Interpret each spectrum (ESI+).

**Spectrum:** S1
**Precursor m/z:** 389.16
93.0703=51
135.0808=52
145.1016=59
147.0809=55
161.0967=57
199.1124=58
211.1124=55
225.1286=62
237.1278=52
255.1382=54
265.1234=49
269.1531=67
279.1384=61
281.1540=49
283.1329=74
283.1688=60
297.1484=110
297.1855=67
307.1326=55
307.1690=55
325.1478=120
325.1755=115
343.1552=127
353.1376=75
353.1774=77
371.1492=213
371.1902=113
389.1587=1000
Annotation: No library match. No formula scored well. By mass alone: 135.0808 C9H11O+, 93.0703 C7H9+. Eluted at 5.6 min.

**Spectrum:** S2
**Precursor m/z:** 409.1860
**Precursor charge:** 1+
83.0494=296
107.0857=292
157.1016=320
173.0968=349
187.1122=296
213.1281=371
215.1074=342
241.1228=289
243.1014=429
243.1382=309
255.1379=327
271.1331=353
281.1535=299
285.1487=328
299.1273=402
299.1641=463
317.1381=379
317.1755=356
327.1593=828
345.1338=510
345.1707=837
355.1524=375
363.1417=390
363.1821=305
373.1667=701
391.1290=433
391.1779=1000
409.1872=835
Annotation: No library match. No formula scored well. By mass alone: 157.1016 C12H13+, 107.0857 C8H11+, 83.0494 C5H7O+. Eluted at 5.7 min.

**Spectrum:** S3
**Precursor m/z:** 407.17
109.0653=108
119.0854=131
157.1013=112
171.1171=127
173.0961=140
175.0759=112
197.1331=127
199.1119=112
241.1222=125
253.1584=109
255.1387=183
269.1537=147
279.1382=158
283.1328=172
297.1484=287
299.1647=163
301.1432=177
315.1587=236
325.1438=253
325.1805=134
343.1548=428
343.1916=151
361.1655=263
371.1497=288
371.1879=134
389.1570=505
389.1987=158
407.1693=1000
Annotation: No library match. No formula scored well. By mass alone: 171.1171 C13H15+, 157.1013 C12H13+, 119.0854 C9H11+, 109.0653 C7H9O+. Eluted at 5.7 min.

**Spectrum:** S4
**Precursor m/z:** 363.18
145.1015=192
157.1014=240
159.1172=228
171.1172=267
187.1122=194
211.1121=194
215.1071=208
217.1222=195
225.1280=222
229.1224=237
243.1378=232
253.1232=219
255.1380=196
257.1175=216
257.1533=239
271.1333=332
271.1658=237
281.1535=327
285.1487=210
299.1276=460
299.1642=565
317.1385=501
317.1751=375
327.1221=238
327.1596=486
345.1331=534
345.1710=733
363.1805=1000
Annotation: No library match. No formula scored well. By mass alone: 171.1172 C13H15+, 159.1172 C12H15+, 157.1014 C12H13+. Eluted at 5.7 min.

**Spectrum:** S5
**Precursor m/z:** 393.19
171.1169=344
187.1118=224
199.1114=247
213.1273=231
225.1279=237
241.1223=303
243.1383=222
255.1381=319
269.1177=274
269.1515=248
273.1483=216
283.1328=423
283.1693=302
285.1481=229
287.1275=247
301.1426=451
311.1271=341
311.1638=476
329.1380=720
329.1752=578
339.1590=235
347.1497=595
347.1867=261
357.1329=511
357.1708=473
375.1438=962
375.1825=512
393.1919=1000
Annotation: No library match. No formula scored well. By mass alone: 171.1169 C13H15+. Eluted at 5.7 min.

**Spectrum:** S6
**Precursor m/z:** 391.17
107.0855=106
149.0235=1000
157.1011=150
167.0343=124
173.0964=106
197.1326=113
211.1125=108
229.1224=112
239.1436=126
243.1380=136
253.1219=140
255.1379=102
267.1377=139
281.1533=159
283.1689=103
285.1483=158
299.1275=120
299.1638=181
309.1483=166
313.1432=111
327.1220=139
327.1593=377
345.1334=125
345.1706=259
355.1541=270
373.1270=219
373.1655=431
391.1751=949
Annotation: Likely calcium adduct ion: CaC16H33NO5S+. Eluted at 5.7 min.

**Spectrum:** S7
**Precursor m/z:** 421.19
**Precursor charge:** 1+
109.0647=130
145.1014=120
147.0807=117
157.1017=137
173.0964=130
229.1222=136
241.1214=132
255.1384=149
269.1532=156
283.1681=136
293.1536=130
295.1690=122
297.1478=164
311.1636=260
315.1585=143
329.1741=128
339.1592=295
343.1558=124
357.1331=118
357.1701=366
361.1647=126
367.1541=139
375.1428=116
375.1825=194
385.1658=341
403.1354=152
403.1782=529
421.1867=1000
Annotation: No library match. No formula scored well. By mass alone: 157.1017 C12H13+, 109.0647 C7H9O+. Eluted at 5.8 min.

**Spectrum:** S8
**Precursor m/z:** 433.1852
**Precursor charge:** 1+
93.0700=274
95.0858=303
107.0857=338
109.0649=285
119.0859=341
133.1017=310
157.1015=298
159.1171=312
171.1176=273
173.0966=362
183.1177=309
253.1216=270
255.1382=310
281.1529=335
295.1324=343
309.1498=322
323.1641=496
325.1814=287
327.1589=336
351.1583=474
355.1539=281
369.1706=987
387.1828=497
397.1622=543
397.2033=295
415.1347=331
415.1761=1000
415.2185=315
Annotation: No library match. No formula scored well. By mass alone: 171.1176 C13H15+, 159.1171 C12H15+, 157.1015 C12H13+, 133.1017 C10H13+, 119.0859 C9H11+, 109.0649 C7H9O+, 107.0857 C8H11+, 95.0858 C7H11+, 93.0700 C7H9+. Eluted at 5.8 min.

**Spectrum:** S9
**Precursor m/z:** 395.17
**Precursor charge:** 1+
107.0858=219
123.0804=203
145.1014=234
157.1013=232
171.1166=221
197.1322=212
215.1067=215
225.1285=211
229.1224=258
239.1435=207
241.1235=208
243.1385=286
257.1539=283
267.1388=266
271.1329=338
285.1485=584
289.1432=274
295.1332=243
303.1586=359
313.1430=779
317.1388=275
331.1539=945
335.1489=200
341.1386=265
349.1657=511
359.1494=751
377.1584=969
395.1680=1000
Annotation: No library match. No formula scored well. By mass alone: 171.1166 C13H15+, 157.1013 C12H13+, 123.0804 C8H11O+, 107.0858 C8H11+. Eluted at 5.8 min.

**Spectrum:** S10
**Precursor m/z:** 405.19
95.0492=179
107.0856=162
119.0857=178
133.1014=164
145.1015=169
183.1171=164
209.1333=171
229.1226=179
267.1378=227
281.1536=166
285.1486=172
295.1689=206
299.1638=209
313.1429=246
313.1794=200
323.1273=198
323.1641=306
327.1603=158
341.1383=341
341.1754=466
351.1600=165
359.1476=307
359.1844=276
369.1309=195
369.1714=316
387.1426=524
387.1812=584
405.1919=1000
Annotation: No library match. No formula scored well. By mass alone: 133.1014 C10H13+, 119.0857 C9H11+, 107.0856 C8H11+, 95.0492 C6H7O+. Eluted at 5.9 min.

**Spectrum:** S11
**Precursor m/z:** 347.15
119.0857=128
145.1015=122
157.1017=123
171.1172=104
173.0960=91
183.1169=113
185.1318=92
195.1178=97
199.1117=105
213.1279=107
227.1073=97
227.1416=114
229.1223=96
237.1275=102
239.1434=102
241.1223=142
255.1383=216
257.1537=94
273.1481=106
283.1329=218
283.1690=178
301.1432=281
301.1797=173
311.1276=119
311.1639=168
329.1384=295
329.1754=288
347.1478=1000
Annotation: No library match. No formula scored well. By mass alone: 171.1172 C13H15+, 157.1017 C12H13+, 119.0857 C9H11+. Eluted at 5.9 min.

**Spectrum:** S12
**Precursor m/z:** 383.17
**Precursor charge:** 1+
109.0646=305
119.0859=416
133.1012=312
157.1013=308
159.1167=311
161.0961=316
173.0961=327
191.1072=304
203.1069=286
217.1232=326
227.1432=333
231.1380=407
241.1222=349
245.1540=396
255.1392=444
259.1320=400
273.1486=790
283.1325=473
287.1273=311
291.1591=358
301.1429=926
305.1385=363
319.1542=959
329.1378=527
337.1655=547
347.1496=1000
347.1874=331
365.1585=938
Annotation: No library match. No formula scored well. By mass alone: 159.1167 C12H15+, 157.1013 C12H13+, 133.1012 C10H13+, 119.0859 C9H11+, 109.0646 C7H9O+. Eluted at 5.9 min.

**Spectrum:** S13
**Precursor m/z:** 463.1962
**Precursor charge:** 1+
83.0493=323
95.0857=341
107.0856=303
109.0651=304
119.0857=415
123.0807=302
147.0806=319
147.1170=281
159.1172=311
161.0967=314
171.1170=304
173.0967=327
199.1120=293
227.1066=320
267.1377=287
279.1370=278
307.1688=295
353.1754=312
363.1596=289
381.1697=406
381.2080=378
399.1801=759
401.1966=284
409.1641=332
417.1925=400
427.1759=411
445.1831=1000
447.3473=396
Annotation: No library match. No formula scored well. By mass alone: 171.1170 C13H15+, 159.1172 C12H15+, 147.1170 C11H15+, 123.0807 C8H11O+, 119.0857 C9H11+, 109.0651 C7H9O+, 107.0856 C8H11+, 95.0857 C7H11+, 83.0493 C5H7O+. Eluted at 5.9 min.

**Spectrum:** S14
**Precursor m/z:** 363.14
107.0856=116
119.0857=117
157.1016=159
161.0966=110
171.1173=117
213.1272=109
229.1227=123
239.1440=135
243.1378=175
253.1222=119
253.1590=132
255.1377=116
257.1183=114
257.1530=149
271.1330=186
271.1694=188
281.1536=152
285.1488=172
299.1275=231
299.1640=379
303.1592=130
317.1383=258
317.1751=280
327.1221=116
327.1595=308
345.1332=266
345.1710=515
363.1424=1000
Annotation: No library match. No formula scored well. By mass alone: 171.1173 C13H15+, 157.1016 C12H13+, 119.0857 C9H11+, 107.0856 C8H11+. Eluted at 5.9 min.

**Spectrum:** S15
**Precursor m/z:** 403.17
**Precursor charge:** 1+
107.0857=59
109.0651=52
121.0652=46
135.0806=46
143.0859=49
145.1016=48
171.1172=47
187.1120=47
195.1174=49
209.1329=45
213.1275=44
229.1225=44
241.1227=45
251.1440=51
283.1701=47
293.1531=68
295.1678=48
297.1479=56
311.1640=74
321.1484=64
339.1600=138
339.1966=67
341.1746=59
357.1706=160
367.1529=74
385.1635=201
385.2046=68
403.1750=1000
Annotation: Likely calcium adduct ion: CaC17H33NO5S+. Eluted at 6.0 min.

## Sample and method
Source given for the study: environmental samples
MS platform: Q Exactive
Study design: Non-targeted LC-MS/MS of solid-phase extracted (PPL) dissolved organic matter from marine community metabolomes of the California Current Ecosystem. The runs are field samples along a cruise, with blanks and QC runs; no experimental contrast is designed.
Sample metadata: material: seawater dissolved organic matter; method: C18 reverse phase, positive ESI, Q Exactive; extract: PPL solid-phase extraction, methanol elution
Project: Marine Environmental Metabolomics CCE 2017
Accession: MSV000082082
